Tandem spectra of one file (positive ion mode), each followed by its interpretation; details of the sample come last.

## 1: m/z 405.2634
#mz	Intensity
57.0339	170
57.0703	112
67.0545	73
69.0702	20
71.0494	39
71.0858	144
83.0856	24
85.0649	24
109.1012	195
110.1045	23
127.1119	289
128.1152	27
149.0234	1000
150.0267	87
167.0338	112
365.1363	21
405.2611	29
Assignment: Likely formula C24H36O5 ([M+H]+, ion C24H37O5+). Likely class: Benzene and substituted derivatives. Retention time: 5.6 min.
Annotated peaks: m/z 405.2611 precursor; m/z 167.0338 C8H7O4+; m/z 149.0234 C8H5O3+; m/z 127.1119 C8H15O+; m/z 109.1012 C8H13+; m/z 71.0858 C5H11+; m/z 67.0545 C5H7+; m/z 57.0703 C4H9+; m/z 57.0339 C3H5O+

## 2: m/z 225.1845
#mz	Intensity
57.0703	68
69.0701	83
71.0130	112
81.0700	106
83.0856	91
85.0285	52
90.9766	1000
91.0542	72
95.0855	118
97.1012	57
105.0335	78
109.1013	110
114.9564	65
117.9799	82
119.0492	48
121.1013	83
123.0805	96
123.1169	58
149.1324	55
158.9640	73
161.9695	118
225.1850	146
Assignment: Ion formula probably C14H25O2+. Much of the strong signal is not assigned to this ion. Retention time: 5.6 min.

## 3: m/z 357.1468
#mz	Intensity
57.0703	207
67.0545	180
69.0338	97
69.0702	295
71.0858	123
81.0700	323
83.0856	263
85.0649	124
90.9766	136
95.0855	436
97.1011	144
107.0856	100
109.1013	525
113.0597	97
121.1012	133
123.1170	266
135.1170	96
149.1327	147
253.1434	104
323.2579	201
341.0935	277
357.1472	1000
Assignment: By mass alone: 149.1327 C11H17+, 135.1170 C10H15+, 113.0597 C6H9O2+, 109.1013 C8H13+, 107.0856 C8H11+, 97.1011 C7H13+, 95.0855 C7H11+, 85.0649 C5H9O+, 83.0856 C6H11+, 81.0700 C6H9+, 71.0858 C5H11+, 69.0702 C5H9+, 69.0338 C4H5O+, 67.0545 C5H7+, 57.0703 C4H9+. Retention time: 5.7 min.

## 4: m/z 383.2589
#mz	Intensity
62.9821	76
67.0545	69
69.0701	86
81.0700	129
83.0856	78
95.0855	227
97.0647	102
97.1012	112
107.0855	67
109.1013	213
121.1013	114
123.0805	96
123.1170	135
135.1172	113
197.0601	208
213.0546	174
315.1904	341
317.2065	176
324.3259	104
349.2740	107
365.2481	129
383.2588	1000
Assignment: Precursor loses H2O to 365.2481. By mass alone: 135.1172 C10H15+, 109.1013 C8H13+, 107.0855 C8H11+, 97.1012 C7H13+, 97.0647 C6H9O+, 95.0855 C7H11+, 83.0856 C6H11+, 81.0700 C6H9+, 69.0701 C5H9+, 67.0545 C5H7+. Retention time: 5.7 min.

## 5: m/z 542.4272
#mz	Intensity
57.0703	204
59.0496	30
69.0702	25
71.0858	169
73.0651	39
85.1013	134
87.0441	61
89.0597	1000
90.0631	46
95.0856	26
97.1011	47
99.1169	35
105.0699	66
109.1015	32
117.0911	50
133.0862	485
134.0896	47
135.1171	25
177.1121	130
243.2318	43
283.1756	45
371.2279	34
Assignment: [M+NH4]+ of C27H56O9; a weak lead is CCCCCCCCCCCOCCOCCOCCOCCOCCOCCOCCOCCO or something close to it. Likely class: Organooxygen compounds. Retention time: 5.7 min.
Structure candidates for C27H56O9 [M+NH4]+, most likely first: CCCCCCCCCCCOCCOCCOCCOCCOCCOCCOCCOCCO (42%); something else (58%)
Annotated peaks: m/z 283.1756 C12H27O7+; m/z 243.2318 C15H31O2+; m/z 177.1121 C8H17O4+; m/z 133.0862 C6H13O3+; m/z 117.0911 C6H13O2+; m/z 105.0699 C8H9+; m/z 97.1011 C7H13+; m/z 89.0597 C4H9O2+; m/z 87.0441 C4H7O2+; m/z 85.1013 C6H13+; m/z 71.0858 C5H11+; m/z 57.0703 C4H9+

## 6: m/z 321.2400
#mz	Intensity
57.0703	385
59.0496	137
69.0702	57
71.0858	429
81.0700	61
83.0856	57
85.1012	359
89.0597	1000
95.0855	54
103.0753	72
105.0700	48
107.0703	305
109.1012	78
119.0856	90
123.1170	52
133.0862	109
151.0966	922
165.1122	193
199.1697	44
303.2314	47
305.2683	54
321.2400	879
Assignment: Ion formula probably C18H34NaO3+. The call may need more than this one scan. Retention time: 5.7 min.
Annotated peaks: m/z 321.2400 precursor; m/z 199.1697 C12H23O2+; m/z 119.0856 C9H11+; m/z 109.1012 C8H13+; m/z 107.0703 C4H11O3+; m/z 105.0700 C8H9+; m/z 103.0753 C5H11O2+; m/z 95.0855 C7H11+; m/z 85.1012 C6H13+; m/z 83.0856 C6H11+; m/z 81.0700 C6H9+; m/z 71.0858 C5H11+; m/z 69.0702 C5H9+; m/z 59.0496 C3H7O+; m/z 57.0703 C4H9+

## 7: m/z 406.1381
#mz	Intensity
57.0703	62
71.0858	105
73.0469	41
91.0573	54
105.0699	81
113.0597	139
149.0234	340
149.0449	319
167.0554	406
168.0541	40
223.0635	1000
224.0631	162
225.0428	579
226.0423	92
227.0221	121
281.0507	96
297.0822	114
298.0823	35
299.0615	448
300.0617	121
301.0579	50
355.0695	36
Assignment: Likely siloxane background ion. Retention time: 5.8 min.

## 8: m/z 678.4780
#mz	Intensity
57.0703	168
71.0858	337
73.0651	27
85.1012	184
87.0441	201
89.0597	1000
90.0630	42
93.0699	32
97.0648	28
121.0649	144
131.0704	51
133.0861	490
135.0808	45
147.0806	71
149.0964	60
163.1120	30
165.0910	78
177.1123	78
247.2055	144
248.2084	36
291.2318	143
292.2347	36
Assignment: [M+NH4]+ of C35H64O11; a weak lead is CCCCCCCCCc1ccc(OCCOCCOCCOCCOCCOCCOCCOCCOCCOCCO)cc1 or something close to it. Retention time: 5.8 min.
Structure candidates for C35H64O11 [M+NH4]+, most likely first: CCCCCCCCCc1ccc(OCCOCCOCCOCCOCCOCCOCCOCCOCCOCCO)cc1 (17%); CCCCCCC(C)(C)c1ccc(OCCOCCOCCOCCOCCOCCOCCOCCOCCOCCO)cc1 (14%); CC(C)CC(C)CC(C)c1ccc(OCCOCCOCCOCCOCCOCCOCCOCCOCCOCCO)cc1 (6%); something else (63%)
Annotated peaks: m/z 291.2318 C19H31O2+; m/z 247.2055 C17H27O+; m/z 177.1123 C8H17O4+; m/z 165.0910 C10H13O2+; m/z 149.0964 C10H13O+; m/z 147.0806 C10H11O+; m/z 135.0808 C9H11O+; m/z 133.0861 C6H13O3+; m/z 131.0704 C6H11O3+; m/z 121.0649 C8H9O+; m/z 89.0597 C4H9O2+; m/z 87.0441 C4H7O2+; m/z 85.1012 C6H13+; m/z 71.0858 C5H11+; m/z 57.0703 C4H9+

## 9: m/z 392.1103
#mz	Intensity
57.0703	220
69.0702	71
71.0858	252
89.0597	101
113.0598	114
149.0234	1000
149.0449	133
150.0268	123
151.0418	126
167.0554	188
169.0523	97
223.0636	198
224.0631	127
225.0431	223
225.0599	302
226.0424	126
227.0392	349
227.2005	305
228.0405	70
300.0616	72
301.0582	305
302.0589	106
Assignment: By mass alone: 149.0449 C5H9O5+, 113.0598 C6H9O2+, 89.0597 C4H9O2+, 71.0858 C5H11+, 69.0702 C5H9+, 57.0703 C4H9+. Retention time: 5.8 min.

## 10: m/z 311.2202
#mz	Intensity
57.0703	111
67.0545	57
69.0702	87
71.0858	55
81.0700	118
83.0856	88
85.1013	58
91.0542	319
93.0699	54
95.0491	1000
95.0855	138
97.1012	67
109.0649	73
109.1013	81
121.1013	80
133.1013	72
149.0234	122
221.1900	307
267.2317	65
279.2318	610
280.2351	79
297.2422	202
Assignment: By mass alone: 133.1013 C10H13+, 109.1013 C8H13+, 109.0649 C7H9O+, 97.1012 C7H13+, 95.0855 C7H11+, 95.0491 C6H7O+, 93.0699 C7H9+, 91.0542 C7H7+, 85.1013 C6H13+, 83.0856 C6H11+, 81.0700 C6H9+, 71.0858 C5H11+, 69.0702 C5H9+, 67.0545 C5H7+, 57.0703 C4H9+. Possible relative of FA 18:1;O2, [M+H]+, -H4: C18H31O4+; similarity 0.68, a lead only. Retention time: 5.8 min.

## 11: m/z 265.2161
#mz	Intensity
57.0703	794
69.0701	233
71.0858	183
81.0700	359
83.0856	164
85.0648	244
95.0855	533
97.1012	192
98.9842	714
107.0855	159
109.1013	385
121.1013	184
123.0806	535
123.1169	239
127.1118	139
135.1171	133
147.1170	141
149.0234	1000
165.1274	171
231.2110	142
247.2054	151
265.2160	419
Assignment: Composition C17H29O2+; not identified further. Retention time: 6.0 min.
Annotated peaks: m/z 265.2160 precursor; m/z 247.2054 C17H27O+; m/z 165.1274 C11H17O+; m/z 147.1170 C11H15+; m/z 135.1171 C10H15+; m/z 127.1118 C8H15O+; m/z 109.1013 C8H13+; m/z 107.0855 C8H11+; m/z 97.1012 C7H13+; m/z 95.0855 C7H11+; m/z 85.0648 C5H9O+; m/z 83.0856 C6H11+; m/z 81.0700 C6H9+; m/z 71.0858 C5H11+; m/z 69.0701 C5H9+; m/z 57.0703 C4H9+

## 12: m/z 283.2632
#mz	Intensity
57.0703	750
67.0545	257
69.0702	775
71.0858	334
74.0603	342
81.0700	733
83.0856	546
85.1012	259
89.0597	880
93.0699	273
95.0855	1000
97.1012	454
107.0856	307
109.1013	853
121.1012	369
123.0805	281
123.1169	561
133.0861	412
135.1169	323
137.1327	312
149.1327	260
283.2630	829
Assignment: Likely formula C18H34O2 ([M+H]+, ion C18H35O2+). Retention time: 6.0 min.
Annotated peaks: m/z 283.2630 precursor; m/z 149.1327 C11H17+; m/z 137.1327 C10H17+; m/z 135.1169 C10H15+; m/z 109.1013 C8H13+; m/z 107.0856 C8H11+; m/z 97.1012 C7H13+; m/z 95.0855 C7H11+; m/z 93.0699 C7H9+; m/z 85.1012 C6H13+; m/z 83.0856 C6H11+; m/z 81.0700 C6H9+; m/z 71.0858 C5H11+; m/z 69.0702 C5H9+; m/z 67.0545 C5H7+; m/z 57.0703 C4H9+

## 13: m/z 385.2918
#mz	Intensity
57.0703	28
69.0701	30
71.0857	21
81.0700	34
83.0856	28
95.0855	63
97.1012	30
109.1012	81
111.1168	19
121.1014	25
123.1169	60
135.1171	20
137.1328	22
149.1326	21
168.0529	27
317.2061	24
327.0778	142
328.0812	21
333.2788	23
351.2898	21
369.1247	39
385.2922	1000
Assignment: Composition C20H42NaO5+; not identified further. Likely class: Organooxygen compounds. Another ion of the same compound would help confirm this. Retention time: 6.0 min.
Annotated peaks: m/z 385.2922 precursor; m/z 149.1326 C11H17+; m/z 137.1328 C10H17+; m/z 135.1171 C10H15+; m/z 111.1168 C8H15+; m/z 109.1012 C8H13+; m/z 97.1012 C7H13+; m/z 95.0855 C7H11+; m/z 83.0856 C6H11+; m/z 81.0700 C6H9+; m/z 71.0857 C5H11+; m/z 69.0701 C5H9+; m/z 57.0703 C4H9+

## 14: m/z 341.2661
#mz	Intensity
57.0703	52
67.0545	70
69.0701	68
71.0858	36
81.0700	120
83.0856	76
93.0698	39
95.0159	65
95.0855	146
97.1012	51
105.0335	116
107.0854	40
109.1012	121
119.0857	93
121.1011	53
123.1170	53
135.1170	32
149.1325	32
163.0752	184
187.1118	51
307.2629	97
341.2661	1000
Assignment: Composition C18H38NaO4+; not identified further. Likely class: Organooxygen compounds. Another ion of the same compound would help confirm this. Retention time: 6.0 min.
Annotated peaks: m/z 341.2661 precursor; m/z 149.1325 C11H17+; m/z 135.1170 C10H15+; m/z 119.0857 C9H11+; m/z 109.1012 C8H13+; m/z 107.0854 C8H11+; m/z 97.1012 C7H13+; m/z 95.0855 C7H11+; m/z 93.0698 C7H9+; m/z 83.0856 C6H11+; m/z 81.0700 C6H9+; m/z 71.0858 C5H11+; m/z 69.0701 C5H9+; m/z 67.0545 C5H7+; m/z 57.0703 C4H9+

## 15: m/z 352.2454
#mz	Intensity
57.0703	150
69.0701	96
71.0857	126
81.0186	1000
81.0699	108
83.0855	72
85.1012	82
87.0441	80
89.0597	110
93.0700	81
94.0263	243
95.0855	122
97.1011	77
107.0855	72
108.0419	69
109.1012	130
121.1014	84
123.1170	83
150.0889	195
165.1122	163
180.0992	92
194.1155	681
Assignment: Likely formula C18H35NO4 ([M+Na]+, ion C18H35NNaO4+). Retention time: 6.0 min.
Structure candidates for C18H35NO4 [M+Na]+, most likely first: CCCCCCCCC1OOC(CCCCCCCC(N)=O)O1 (in silico) (18%); something else (82%)
Annotated peaks: m/z 194.1155 C9H17NNaO2+; m/z 180.0992 C8H15NNaO2+; m/z 165.1122 C7H17O4+; m/z 150.0889 C7H13NNaO+; m/z 109.1012 C8H13+; m/z 108.0419 C4H7NNaO+; m/z 107.0855 C8H11+; m/z 97.1011 C7H13+; m/z 95.0855 C7H11+; m/z 94.0263 C3H5NNaO+; m/z 93.0700 C7H9+; m/z 87.0441 C4H7O2+; m/z 85.1012 C6H13+; m/z 83.0855 C6H11+; m/z 81.0699 C6H9+; m/z 81.0186 CH5O4+; m/z 71.0857 C5H11+; m/z 69.0701 C5H9+; m/z 57.0703 C4H9+

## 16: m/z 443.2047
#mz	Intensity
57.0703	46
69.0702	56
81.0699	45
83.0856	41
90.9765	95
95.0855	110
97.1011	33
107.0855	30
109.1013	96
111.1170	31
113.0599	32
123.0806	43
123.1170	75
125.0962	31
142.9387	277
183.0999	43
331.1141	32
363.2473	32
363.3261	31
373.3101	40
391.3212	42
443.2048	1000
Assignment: Precursor loses SO3 to 363.2473. By mass alone: 125.0962 C8H13O+, 113.0599 C6H9O2+, 111.1170 C8H15+, 109.1013 C8H13+, 107.0855 C8H11+, 97.1011 C7H13+, 95.0855 C7H11+, 83.0856 C6H11+, 81.0699 C6H9+, 69.0702 C5H9+, 57.0703 C4H9+. Retention time: 6.0 min.

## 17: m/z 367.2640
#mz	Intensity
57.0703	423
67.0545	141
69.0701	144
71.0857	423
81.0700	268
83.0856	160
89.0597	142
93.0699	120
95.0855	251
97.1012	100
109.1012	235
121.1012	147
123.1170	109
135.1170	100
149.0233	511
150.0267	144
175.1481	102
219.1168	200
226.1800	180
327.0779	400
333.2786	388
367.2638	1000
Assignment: By mass alone: 135.1170 C10H15+, 109.1012 C8H13+, 97.1012 C7H13+, 95.0855 C7H11+, 93.0699 C7H9+, 89.0597 C4H9O2+, 83.0856 C6H11+, 81.0700 C6H9+, 71.0857 C5H11+, 69.0701 C5H9+, 67.0545 C5H7+, 57.0703 C4H9+. Retention time: 6.1 min.

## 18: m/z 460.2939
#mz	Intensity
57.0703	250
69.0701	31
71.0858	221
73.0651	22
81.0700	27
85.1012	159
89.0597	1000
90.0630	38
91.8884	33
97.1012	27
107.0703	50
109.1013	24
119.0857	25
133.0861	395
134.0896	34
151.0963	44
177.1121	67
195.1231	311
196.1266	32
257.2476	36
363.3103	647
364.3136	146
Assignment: [M+NH4]+ of C20H42O8S; a weak lead is CCCCCCCCCCCCOCCOCCOCCOCCOS(=O)(=O)O or something close to it. Likely class: Organic sulfuric acids and derivatives. Retention time: 6.1 min.
Structure candidates for C20H42O8S [M+NH4]+, most likely first: CCCCCCCCCCCCOCCOCCOCCOCCOS(=O)(=O)O (56%); something else (44%)
Annotated peaks: m/z 363.3103 C20H43O5+; m/z 195.1231 C8H19O5+; m/z 177.1121 C8H17O4+; m/z 151.0963 C6H15O4+; m/z 133.0861 C6H13O3+; m/z 107.0703 C4H11O3+; m/z 89.0597 C4H9O2+; m/z 85.1012 C6H13+; m/z 71.0858 C5H11+; m/z 57.0703 C4H9+

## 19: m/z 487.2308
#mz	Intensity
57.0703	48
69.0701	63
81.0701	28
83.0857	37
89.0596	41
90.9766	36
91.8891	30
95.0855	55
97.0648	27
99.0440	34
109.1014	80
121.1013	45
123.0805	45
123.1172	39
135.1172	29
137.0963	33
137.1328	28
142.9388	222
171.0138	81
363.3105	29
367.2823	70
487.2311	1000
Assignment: By mass alone: 137.1328 C10H17+, 137.0963 C9H13O+, 135.1172 C10H15+, 109.1014 C8H13+, 99.0440 C5H7O2+, 97.0648 C6H9O+, 95.0855 C7H11+, 89.0596 C4H9O2+, 83.0857 C6H11+, 81.0701 C6H9+, 69.0701 C5H9+, 57.0703 C4H9+. Retention time: 6.1 min.

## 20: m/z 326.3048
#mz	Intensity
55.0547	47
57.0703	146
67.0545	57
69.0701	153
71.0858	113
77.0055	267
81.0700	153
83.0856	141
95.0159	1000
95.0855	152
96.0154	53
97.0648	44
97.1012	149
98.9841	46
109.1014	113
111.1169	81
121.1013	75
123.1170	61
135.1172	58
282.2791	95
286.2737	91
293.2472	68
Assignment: Composition C20H40NO2+; not identified further. Another ion of the same compound would help confirm this. Much of the strong signal is not assigned to this ion. Retention time: 6.1 min.

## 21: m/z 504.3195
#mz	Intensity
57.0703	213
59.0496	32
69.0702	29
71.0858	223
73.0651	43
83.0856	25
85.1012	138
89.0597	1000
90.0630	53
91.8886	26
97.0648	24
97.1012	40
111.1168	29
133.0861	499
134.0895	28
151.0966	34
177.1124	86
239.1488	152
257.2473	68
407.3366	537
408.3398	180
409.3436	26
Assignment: [M+NH4]+ of C22H46O9S; probably C12-alkyl-5-ethoxy-sulfate, CCCCCCCCCCCCOCCOCCOCCOCCOCCOS(=O)(=O)O or a near isomer. Likely class: Organic sulfuric acids and derivatives. Retention time: 6.2 min.
Structure candidates for C22H46O9S [M+NH4]+, most likely first: C12-alkyl-5-ethoxy-sulfate, CCCCCCCCCCCCOCCOCCOCCOCCOCCOS(=O)(=O)O (72%); something else (28%)
Annotated peaks: m/z 407.3366 C22H47O6+; m/z 257.2473 C16H33O2+; m/z 239.1488 C10H23O6+; m/z 177.1124 C8H17O4+; m/z 133.0861 C6H13O3+; m/z 89.0597 C4H9O2+; m/z 85.1012 C6H13+; m/z 73.0651 C4H9O+; m/z 71.0858 C5H11+; m/z 57.0703 C4H9+

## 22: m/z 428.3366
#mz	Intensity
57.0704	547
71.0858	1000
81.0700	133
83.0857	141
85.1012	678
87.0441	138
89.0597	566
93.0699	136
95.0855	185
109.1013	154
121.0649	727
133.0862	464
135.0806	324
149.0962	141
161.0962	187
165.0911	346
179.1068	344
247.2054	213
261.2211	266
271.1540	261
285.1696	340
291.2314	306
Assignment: Ion formula probably C24H46NO5+. Retention time: 6.2 min.
Structure candidates for C24H42O5 [M+NH4]+, most likely first: CCCCCCCCCCc1ccc(OCCOCCOCCOCCO)cc1 (in silico) (11%); something else (89%)
Annotated peaks: m/z 285.1696 C15H25O5+; m/z 271.1540 C14H23O5+; m/z 179.1068 C11H15O2+; m/z 165.0911 C10H13O2+; m/z 161.0962 C11H13O+; m/z 149.0962 C10H13O+; m/z 135.0806 C9H11O+; m/z 121.0649 C8H9O+; m/z 109.1013 C8H13+; m/z 95.0855 C7H11+; m/z 93.0699 C7H9+; m/z 87.0441 C4H7O2+; m/z 85.1012 C6H13+; m/z 83.0857 C6H11+; m/z 81.0700 C6H9+; m/z 71.0858 C5H11+; m/z 57.0704 C4H9+

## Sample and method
Acquired on: Q Exactive
Study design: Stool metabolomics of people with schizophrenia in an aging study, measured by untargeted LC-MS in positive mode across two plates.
Sample metadata: run type: blank
Dataset: Schizophrenia and aging study
Repository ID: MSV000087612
